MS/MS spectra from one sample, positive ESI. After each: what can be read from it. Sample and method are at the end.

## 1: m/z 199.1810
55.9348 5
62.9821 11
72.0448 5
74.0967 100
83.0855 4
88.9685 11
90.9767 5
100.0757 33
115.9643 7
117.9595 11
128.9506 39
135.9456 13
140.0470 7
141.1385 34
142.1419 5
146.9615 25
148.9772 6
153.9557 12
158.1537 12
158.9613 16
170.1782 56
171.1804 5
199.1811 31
Likely formula C11H22N2O ([M+H]+, ion C11H23N2O+). A better scan would help confirm this. tR 5.1 min.
Peaks: 72.0448 = C3H6NO+; 74.0967 = C4H12N+; 83.0855 = C6H11+; 100.0757 = C5H10NO+ (C6H13N lost); 141.1385 = C8H17N2+ (C3H6O lost); 158.1537 = C9H20NO+ (C2H3N lost); 199.1811 = precursor
Candidates for C11H22N2O [M+H]+, with the chance of each: 3-cyclohexyl-1,1-diethylurea, CCN(CC)C(=O)NC1CCCCC1 16%; other 84%

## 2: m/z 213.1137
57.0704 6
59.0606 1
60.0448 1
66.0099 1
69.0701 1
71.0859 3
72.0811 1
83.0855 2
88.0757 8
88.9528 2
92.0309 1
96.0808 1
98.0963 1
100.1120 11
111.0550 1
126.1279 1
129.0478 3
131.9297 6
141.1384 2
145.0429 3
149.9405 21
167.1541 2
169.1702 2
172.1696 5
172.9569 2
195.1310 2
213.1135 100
Ion formula probably C12H13N4+. Another ion of the same compound would help confirm this. tR 5.2 min.

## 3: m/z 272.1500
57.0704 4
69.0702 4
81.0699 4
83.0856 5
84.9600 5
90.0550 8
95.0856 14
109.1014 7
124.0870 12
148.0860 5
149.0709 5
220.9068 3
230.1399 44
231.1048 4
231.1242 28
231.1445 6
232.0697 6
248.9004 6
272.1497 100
Ion formula probably C14H18N5O+. Another ion of the same compound would help confirm this. tR 5.2 min.
Peaks: 57.0704 = C4H9+; 69.0702 = C5H9+; 81.0699 = C6H9+; 83.0856 = C6H11+; 95.0856 = C7H11+; 109.1014 = C8H13+; 124.0870 = C6H10N3+; 148.0860 = C8H10N3+; 149.0709 = C8H9N2O+; 230.1399 = C12H16N5+ (C2H2O lost); 231.1242 = C12H15N4O+ (C2H3N lost); 272.1497 = precursor

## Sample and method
Mass spectrometer: Q Exactive
Study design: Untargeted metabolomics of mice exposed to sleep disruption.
Run type: blank
Method: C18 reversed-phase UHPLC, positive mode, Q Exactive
Title: ONR MouseStudy
